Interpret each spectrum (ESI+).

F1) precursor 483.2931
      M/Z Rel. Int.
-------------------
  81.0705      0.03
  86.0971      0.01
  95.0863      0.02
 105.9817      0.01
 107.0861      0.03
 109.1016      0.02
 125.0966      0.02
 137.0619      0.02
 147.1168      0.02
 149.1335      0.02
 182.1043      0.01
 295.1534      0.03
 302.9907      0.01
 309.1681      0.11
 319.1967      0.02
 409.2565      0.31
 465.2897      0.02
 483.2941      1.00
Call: Best ion formula, uncertain: C24H44NaO8+. This ion alone may not settle the call. Confidence 0.83. tR 7.6 min.
Peak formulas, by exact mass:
483.2941: precursor
409.2565: C21H38NaO6+
309.1681: C15H26NaO5+
295.1534: C14H24NaO5+
149.1335: C11H17+
147.1168: C11H15+
125.0966: C8H13O+
109.1016: C8H13+
107.0861: C8H11+
95.0863: C7H11+
81.0705: C6H9+

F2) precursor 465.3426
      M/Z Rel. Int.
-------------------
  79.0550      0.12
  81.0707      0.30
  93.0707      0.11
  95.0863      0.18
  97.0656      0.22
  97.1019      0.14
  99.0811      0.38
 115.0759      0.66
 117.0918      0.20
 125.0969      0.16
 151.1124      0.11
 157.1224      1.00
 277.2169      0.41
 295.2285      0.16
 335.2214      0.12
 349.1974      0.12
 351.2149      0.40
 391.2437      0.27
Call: Best ion formula, uncertain: C24H49O8+. Confidence 0.53. tR 8.2 min.
Peak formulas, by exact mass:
157.1224: C9H17O2+
151.1124: C10H15O+
125.0969: C8H13O+
117.0918: C6H13O2+
115.0759: C6H11O2+
99.0811: C6H11O+
97.1019: C7H13+
97.0656: C6H9O+
95.0863: C7H11+
93.0707: C7H9+
81.0707: C6H9+
79.0550: C6H7+

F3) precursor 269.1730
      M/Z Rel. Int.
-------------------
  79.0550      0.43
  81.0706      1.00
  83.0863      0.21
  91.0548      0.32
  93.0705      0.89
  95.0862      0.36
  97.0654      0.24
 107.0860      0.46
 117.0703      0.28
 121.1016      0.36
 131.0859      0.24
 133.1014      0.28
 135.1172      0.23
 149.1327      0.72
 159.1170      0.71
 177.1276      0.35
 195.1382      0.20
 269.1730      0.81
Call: Tentative formulas, best first: C13H26NaO4+ (100% of fragment height). Low-mass fragments fit 133.1014 C10H13+, 83.0863 C6H11+. tR 7.8 min.

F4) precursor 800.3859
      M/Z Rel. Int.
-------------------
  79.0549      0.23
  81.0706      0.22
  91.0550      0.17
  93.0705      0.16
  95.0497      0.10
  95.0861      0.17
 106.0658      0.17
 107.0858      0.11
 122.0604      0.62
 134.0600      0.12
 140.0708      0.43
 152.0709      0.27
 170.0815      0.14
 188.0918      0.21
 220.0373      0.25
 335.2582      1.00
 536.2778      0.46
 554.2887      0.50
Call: Low-mass fragments fit 122.0604 C7H8NO+, 107.0858 C8H11+, 106.0658 C7H8N+, 95.0861 C7H11+, 95.0497 C6H7O+, 93.0705 C7H9+, 91.0550 C7H7+, 81.0706 C6H9+, 79.0549 C6H7+. Commonly read as 91.0550 (benzyl or tropylium), though other structures fit. tR 8.1 min.

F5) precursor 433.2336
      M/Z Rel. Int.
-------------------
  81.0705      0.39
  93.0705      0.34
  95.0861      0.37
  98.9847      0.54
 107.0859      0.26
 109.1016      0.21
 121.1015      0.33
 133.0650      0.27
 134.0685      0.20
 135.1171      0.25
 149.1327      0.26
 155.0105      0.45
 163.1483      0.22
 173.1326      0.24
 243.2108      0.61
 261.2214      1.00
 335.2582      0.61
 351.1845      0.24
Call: Likely formula C21H37O7P ([M+H]+, ion C21H38O7P+). Likely class: Glycerophospholipids. Confidence 0.89. tR 7.8 min.
Peak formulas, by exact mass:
335.2582: C21H35O3+
261.2214: C18H29O+
243.2108: C18H27+
173.1326: C13H17+
163.1483: C12H19+
155.0105: C3H8O5P+
149.1327: C11H17+
135.1171: C10H15+
133.0650: C9H9O+
121.1015: C9H13+
109.1016: C8H13+
107.0859: C8H11+
98.9847: H4O4P+
95.0861: C7H11+
93.0705: C7H9+
81.0705: C6H9+

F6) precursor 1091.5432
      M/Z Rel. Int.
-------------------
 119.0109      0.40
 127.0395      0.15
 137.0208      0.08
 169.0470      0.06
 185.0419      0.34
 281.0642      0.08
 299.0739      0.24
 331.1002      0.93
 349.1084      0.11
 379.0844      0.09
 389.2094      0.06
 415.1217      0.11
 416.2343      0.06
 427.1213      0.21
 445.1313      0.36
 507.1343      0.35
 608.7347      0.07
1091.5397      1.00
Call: [M+Na]+ of C54H84O21; probably Soyasaponin bg, CC1=C(O)C(=O)CC(OC2CC(C)(C)CC3C4=CCC5C6(C)CCC(OC7OC(C(=O)O)C(O)C(O)C7OC7OC(CO)C(O)C(O)C7OC7OC(C)C(O)C(O)C7O)C(C)(CO)C6CCC5(C)C4(C)CCC23C)O1 or a near isomer. Likely class: Prenol lipids. Confidence 0.84. tR 7.9 min.
Ranked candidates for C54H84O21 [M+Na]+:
45% Soyasaponin bg, CC1=C(O)C(=O)CC(OC2CC(C)(C)CC3C4=CCC5C6(C)CCC(OC7OC(C(=O)O)C(O)C(O)C7OC7OC(CO)C(O)C(O)C7OC7OC(C)C(O)C(O)C7O)C(C)(CO)C6CCC5(C)C4(C)CCC23C)O1
55% other
Peak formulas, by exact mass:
1091.5397: precursor
427.1213: C17H24NaO11+
415.1217: C16H24NaO11+
389.2094: C24H30NaO3+
379.0844: C12H20NaO12+
349.1084: C21H17O5+
331.1002: C12H20NaO9+
299.0739: C11H16NaO8+
281.0642: C11H14NaO7+
185.0419: C6H10NaO5+
169.0470: C6H10NaO4+
137.0208: C5H6NaO3+
127.0395: C6H7O3+
119.0109: C5H4NaO2+

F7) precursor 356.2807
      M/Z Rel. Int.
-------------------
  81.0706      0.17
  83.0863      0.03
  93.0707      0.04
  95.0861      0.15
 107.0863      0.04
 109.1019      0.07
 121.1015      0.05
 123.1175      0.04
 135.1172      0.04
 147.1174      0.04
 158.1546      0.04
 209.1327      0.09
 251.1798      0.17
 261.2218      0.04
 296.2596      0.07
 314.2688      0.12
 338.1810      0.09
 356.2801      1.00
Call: Composition C20H38NO4+; not identified further. Confidence 0.99. tR 7.9 min.
Peak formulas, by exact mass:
356.2801: precursor
314.2688: C18H36NO3+
296.2596: C18H34NO2+
261.2218: C18H29O+
158.1546: C9H20NO+
147.1174: C11H15+
135.1172: C10H15+
123.1175: C9H15+
121.1015: C9H13+
109.1019: C8H13+
107.0863: C8H11+
95.0861: C7H11+
93.0707: C7H9+
83.0863: C6H11+
81.0706: C6H9+

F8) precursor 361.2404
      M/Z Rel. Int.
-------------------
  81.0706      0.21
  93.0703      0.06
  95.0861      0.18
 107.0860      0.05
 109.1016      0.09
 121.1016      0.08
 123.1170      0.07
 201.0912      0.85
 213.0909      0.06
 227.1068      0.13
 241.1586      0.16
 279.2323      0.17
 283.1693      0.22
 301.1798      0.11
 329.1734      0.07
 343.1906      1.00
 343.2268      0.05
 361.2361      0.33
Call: Low-mass fragments fit 123.1170 C9H15+, 121.1016 C9H13+, 109.1016 C8H13+, 95.0861 C7H11+, 93.0703 C7H9+, 81.0706 C6H9+. tR 7.9 min.

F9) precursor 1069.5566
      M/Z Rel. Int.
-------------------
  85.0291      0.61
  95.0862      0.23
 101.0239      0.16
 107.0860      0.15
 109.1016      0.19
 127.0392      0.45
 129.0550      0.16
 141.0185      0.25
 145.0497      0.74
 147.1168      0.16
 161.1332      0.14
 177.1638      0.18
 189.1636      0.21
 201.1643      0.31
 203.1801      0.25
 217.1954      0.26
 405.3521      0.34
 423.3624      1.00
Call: [M+H]+ of C54H84O21; probably Soyasaponin bg, CC1=C(O)C(=O)CC(OC2CC(C)(C)CC3C4=CCC5C6(C)CCC(OC7OC(C(=O)O)C(O)C(O)C7OC7OC(CO)C(O)C(O)C7OC7OC(C)C(O)C(O)C7O)C(C)(CO)C6CCC5(C)C4(C)CCC23C)O1 or a near isomer. Confidence 0.90. tR 8.0 min.
Ranked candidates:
21% Soyasaponin bg, CC1=C(O)C(=O)CC(OC2CC(C)(C)CC3C4=CCC5C6(C)CCC(OC7OC(C(=O)O)C(O)C(O)C7OC7OC(CO)C(O)C(O)C7OC7OC(C)C(O)C(O)C7O)C(C)(CO)C6CCC5(C)C4(C)CCC23C)O1 as [M+H]+
3% Primulic acid, CC1OC(OC2C(OC3CCC4(C)C(CCC5(C)C4CC=C4C6CC(C)(C)CCC6(CO)C(O)CC45C)C3(C)C)OC(C(=O)O)C(OC3OC(COC4OC(CO)C(O)C(O)C4O)C(O)C(O)C3O)C2O)C(O)C(O)C1O as [M+H-2H2O]+
76% other
Peak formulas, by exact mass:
423.3624: C30H47O+
405.3521: C30H45+
217.1954: C16H25+
203.1801: C15H23+
201.1643: C15H21+
189.1636: C14H21+
177.1638: C13H21+
161.1332: C12H17+
147.1168: C11H15+
145.0497: C6H9O4+
141.0185: C6H5O4+
129.0550: C6H9O3+
127.0392: C6H7O3+
109.1016: C8H13+
107.0860: C8H11+
101.0239: C4H5O3+
95.0862: C7H11+
85.0291: C4H5O2+

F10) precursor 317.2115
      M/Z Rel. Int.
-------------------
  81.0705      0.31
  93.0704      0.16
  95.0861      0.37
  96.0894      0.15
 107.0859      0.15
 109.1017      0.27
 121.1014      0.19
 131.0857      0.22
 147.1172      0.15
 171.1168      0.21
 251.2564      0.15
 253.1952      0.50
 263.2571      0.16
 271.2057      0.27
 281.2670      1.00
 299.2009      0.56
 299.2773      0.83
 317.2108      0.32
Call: Composition C20H29O3+; not identified further. Confidence 1.00. tR 7.9 min.
Peak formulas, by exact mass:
317.2108: precursor
299.2009: C20H27O2+
271.2057: C19H27O+
253.1952: C19H25+
171.1168: C13H15+
147.1172: C11H15+
131.0857: C10H11+
121.1014: C9H13+
109.1017: C8H13+
107.0859: C8H11+
95.0861: C7H11+
93.0704: C7H9+
81.0705: C6H9+

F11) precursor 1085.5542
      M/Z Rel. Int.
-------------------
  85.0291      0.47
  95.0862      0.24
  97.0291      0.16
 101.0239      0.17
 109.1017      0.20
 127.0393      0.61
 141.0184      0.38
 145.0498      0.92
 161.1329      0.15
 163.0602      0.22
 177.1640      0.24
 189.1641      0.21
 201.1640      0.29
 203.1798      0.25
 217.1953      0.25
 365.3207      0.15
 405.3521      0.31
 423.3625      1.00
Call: Likely formula C54H84O22 ([M+H]+, ion C54H85O22+). Confidence 0.72. tR 7.8 min.
Ranked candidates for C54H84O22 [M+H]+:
23% CC1=C(O)C(=O)CC(OC2CC(C)(C)CC3C4=CCC5C6(C)CCC(OC7OC(C(=O)O)C(O)C(O)C7OC7OC(CO)C(O)C(O)C7OC7OC(CO)C(O)C(O)C7O)C(C)(CO)C6CCC5(C)C4(C)CCC23C)O1
3% CC1=C(O)C(=O)CC(OC23CCC(C)(C)CC2C2=CCC4C5(C)CCC(OC6OC(C(=O)O)C(O)C(O)C6OC6OC(CO)C(O)C(O)C6OC6OC(CO)C(O)C(O)C6O)C(C)(CO)C5CCC4(C)C2(C)CC3C)O1
74% other
Peak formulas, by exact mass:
423.3625: C30H47O+
405.3521: C30H45+
365.3207: C27H41+
217.1953: C16H25+
203.1798: C15H23+
201.1640: C15H21+
189.1641: C14H21+
177.1640: C13H21+
163.0602: C6H11O5+
161.1329: C12H17+
145.0498: C6H9O4+
141.0184: C6H5O4+
127.0393: C6H7O3+
109.1017: C8H13+
101.0239: C4H5O3+
97.0291: C5H5O2+
95.0862: C7H11+
85.0291: C4H5O2+

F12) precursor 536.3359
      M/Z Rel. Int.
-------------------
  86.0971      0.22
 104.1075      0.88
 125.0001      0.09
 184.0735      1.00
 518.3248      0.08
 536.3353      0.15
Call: A weak lead: LPC 18:2;O, C26H50NO8P, [M+H]+. Confidence 0.95. tR 7.9 min.
Peak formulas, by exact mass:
536.3353: precursor
518.3248: C26H49NO7P+
184.0735: C5H15NO4P+
125.0001: C2H6O4P+
104.1075: C5H14NO+
86.0971: C5H12N+

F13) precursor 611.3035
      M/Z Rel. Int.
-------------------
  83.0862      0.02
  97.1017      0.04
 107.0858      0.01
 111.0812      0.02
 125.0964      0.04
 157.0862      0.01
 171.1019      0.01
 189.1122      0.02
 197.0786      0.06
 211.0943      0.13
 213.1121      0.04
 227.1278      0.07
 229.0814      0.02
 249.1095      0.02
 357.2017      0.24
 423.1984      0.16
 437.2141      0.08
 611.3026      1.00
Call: Best ion formula, uncertain: C29H48NaO12+. Confidence 0.88. tR 8.2 min.
Peak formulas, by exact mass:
611.3026: precursor
437.2141: C21H34NaO8+
423.1984: C20H32NaO8+
249.1095: C12H18NaO4+
227.1278: C12H19O4+
213.1121: C11H17O4+
211.0943: C9H16NaO4+
197.0786: C8H14NaO4+
189.1122: C9H17O4+
171.1019: C9H15O3+
157.0862: C8H13O3+
125.0964: C8H13O+
111.0812: C7H11O+
107.0858: C8H11+
97.1017: C7H13+
83.0862: C6H11+

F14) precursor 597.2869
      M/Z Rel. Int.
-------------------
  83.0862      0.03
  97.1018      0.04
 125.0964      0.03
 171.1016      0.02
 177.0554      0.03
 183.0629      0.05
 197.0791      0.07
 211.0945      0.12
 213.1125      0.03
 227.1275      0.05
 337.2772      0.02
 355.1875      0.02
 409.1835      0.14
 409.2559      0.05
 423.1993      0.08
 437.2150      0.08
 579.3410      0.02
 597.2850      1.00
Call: Low-mass fragments fit 125.0964 C8H13O+, 97.1018 C7H13+, 83.0862 C6H11+. tR 7.8 min.

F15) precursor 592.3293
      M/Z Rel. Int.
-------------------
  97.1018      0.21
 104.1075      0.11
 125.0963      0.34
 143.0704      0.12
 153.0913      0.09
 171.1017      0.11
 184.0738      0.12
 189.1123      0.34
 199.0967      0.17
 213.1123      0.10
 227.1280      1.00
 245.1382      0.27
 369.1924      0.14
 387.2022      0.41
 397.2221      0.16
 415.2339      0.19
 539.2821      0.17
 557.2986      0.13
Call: Best ion formula, uncertain: C28H50NO12+. tR 7.9 min.
Peak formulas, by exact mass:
557.2986: C28H45O11+
415.2339: C21H35O8+
397.2221: C21H33O7+
387.2022: C19H31O8+
369.1924: C19H29O7+
245.1382: C12H21O5+
227.1280: C12H19O4+
213.1123: C11H17O4+
199.0967: C10H15O4+
189.1123: C9H17O4+
184.0738: C9H12O4+•
171.1017: C9H15O3+
153.0913: C9H13O2+
143.0704: C7H11O3+
125.0963: C8H13O+
97.1018: C7H13+

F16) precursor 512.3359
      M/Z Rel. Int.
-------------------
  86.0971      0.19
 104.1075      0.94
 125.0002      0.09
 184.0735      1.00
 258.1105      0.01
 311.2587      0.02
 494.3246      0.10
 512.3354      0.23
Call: A weak lead: LPC 16:0;O, C24H50NO8P, [M+H]+. Confidence 0.99. tR 7.6 min.
Peak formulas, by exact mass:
512.3354: precursor
494.3246: C24H49NO7P+
184.0735: C5H15NO4P+
125.0002: C2H6O4P+
104.1075: C5H14NO+
86.0971: C5H12N+

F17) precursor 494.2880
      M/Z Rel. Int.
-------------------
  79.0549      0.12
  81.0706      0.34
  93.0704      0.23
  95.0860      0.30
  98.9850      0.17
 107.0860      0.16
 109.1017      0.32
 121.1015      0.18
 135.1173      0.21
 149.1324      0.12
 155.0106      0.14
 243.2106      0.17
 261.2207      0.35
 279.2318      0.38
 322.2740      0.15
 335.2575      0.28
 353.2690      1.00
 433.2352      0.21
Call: Likely formula C23H44NO8P ([M+H]+, ion C23H45NO8P+). Confidence 0.94. tR 7.9 min.
Peak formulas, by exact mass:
433.2352: C21H38O7P+
353.2690: C21H37O4+
335.2575: C21H35O3+
322.2740: C20H36NO2+
279.2318: C18H31O2+
261.2207: C18H29O+
243.2106: C18H27+
155.0106: C3H8O5P+
149.1324: C11H17+
135.1173: C10H15+
121.1015: C9H13+
109.1017: C8H13+
107.0860: C8H11+
98.9850: H4O4P+
95.0860: C7H11+
93.0704: C7H9+
81.0706: C6H9+
79.0549: C6H7+

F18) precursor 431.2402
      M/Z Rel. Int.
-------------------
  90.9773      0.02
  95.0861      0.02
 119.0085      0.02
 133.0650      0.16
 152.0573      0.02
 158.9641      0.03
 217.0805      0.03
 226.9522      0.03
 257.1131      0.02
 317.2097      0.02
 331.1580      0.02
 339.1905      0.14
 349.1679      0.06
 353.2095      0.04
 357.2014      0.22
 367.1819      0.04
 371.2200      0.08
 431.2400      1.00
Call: Best ion formula, uncertain: C23H36NaO6+. tR 7.9 min.

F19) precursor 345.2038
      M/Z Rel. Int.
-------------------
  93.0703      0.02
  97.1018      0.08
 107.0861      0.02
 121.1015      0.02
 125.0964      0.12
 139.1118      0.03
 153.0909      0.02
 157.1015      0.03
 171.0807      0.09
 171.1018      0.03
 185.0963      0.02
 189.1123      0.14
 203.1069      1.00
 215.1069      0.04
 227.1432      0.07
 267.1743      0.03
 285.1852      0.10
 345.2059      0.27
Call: Best ion formula, uncertain: C19H30NaO4+. This ion alone may not settle the call. Confidence 0.80. tR 8.0 min.
Peak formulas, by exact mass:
345.2059: precursor
285.1852: C19H25O2+
227.1432: C16H19O+
203.1069: C13H15O2+
189.1123: C9H17O4+
171.0807: C12H11O+
125.0964: C8H13O+
97.1018: C7H13+

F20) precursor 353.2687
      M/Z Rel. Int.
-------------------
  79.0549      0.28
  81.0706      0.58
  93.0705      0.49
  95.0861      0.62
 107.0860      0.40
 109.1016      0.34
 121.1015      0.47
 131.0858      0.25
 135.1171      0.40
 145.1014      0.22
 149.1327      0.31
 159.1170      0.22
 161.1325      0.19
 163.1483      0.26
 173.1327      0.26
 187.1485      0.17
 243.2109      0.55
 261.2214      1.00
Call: A weak lead: MG 18:3, C21H36O4, [M+H]+. Confidence 0.57. tR 7.8 min.
Peak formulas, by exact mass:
261.2214: C18H29O+
243.2109: C18H27+
187.1485: C14H19+
173.1327: C13H17+
163.1483: C12H19+
161.1325: C12H17+
159.1170: C12H15+
149.1327: C11H17+
145.1014: C11H13+
135.1171: C10H15+
131.0858: C10H11+
121.1015: C9H13+
109.1016: C8H13+
107.0860: C8H11+
95.0861: C7H11+
93.0705: C7H9+
81.0706: C6H9+
79.0549: C6H7+

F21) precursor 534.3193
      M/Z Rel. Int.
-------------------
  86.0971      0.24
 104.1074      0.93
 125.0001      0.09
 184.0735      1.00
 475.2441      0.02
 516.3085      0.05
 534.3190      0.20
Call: Probably PC 18:2, C26H48NO8P, as [M+H]+. Confidence 0.88. tR 7.7 min.
Peak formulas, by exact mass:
534.3190: precursor
516.3085: C26H47NO7P+
184.0735: C5H15NO4P+
125.0001: C2H6O4P+
104.1074: C5H14NO+
86.0971: C5H12N+

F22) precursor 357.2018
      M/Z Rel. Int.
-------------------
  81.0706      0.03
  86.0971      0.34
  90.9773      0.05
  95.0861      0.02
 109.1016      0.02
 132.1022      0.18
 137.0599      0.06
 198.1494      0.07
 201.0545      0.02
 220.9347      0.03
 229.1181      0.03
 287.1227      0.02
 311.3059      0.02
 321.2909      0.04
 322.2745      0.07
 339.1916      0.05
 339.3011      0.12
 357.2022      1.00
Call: Best ion formula, uncertain: C17H29N2O6+. The call may need more than this one scan. Confidence 0.56. tR 7.9 min.
Peak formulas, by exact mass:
357.2022: precursor
339.1916: C17H27N2O5+
229.1181: C10H17N2O4+
198.1494: C11H20NO2+
137.0599: C8H9O2+
132.1022: C6H14NO2+
109.1016: C8H13+
95.0861: C7H11+
86.0971: C5H12N+
81.0706: C6H9+

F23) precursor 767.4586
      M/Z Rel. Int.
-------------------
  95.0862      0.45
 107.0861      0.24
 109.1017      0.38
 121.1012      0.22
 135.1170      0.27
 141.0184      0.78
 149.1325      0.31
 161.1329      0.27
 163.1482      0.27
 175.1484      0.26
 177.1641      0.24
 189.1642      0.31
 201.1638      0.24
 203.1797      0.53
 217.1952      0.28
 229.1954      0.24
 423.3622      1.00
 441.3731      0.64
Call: [M+H]+ of C41H66O13; probably Soyasaponin IV, CC1(C)CC(O)C2(C)CCC3(C)C(=CCC4C5(C)CCC(OC6OC(C(=O)O)C(O)C(O)C6OC6OCC(O)C(O)C6O)C(C)(CO)C5CCC43C)C2C1 or a near isomer. Likely class: Prenol lipids. Confidence 0.89. tR 7.7 min.
Ranked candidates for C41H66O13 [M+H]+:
18% Soyasaponin IV, CC1(C)CC(O)C2(C)CCC3(C)C(=CCC4C5(C)CCC(OC6OC(C(=O)O)C(O)C(O)C6OC6OCC(O)C(O)C6O)C(C)(CO)C5CCC43C)C2C1
82% other
Peak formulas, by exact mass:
441.3731: C30H49O2+
423.3622: C30H47O+
229.1954: C17H25+
217.1952: C16H25+
203.1797: C15H23+
201.1638: C15H21+
189.1642: C14H21+
177.1641: C13H21+
175.1484: C13H19+
163.1482: C12H19+
161.1329: C12H17+
149.1325: C11H17+
141.0184: C6H5O4+
135.1170: C10H15+
121.1012: C9H13+
109.1017: C8H13+
107.0861: C8H11+
95.0862: C7H11+

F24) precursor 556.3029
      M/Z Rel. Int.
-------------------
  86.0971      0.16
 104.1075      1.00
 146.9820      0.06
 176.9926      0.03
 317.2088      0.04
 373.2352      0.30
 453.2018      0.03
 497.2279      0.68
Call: Likely formula C26H48NO8P ([M+Na]+, ion C26H48NNaO8P+). Likely class: Glycerophospholipids. Confidence 0.82. tR 7.7 min.
Ranked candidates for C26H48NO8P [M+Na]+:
12% CCCCCc1oc(CCCCCCC(=O)OCC(O)COP(=O)([O-])OCC[N+](C)(C)C)c(C)c1C (in silico)
5% CCCCCc1oc(CCCCCCC(=O)OC(CO)COP(=O)([O-])OCC[N+](C)(C)C)c(C)c1C (in silico)
83% other
Peak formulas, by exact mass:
497.2279: C23H39NaO8P+
317.2088: C18H30NaO3+
146.9820: C2H5NaO4P+
104.1075: C5H14NO+
86.0971: C5H12N+

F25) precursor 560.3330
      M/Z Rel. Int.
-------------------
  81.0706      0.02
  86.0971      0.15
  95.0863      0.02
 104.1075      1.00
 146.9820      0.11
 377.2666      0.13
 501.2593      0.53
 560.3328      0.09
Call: Probably LPC 18:1;O, C26H52NO8P, as [M+Na]+. Confidence 0.88. tR 7.6 min.
Peak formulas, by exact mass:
560.3328: precursor
501.2593: C23H43NaO8P+
377.2666: C21H38NaO4+
146.9820: C2H5NaO4P+
104.1075: C5H14NO+
86.0971: C5H12N+

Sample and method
Source: Mus musculus
Instrument: Q Exactive
Preparation in this study: Extraction with Phree phospholipid removal kit; LC-MS/MS on Q Exactive.
Study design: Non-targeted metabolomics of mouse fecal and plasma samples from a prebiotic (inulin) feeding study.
Treatment: inulin prebiotic
Extract: Phree phospholipid removal kit
Title: Plasma and Fecal Samples
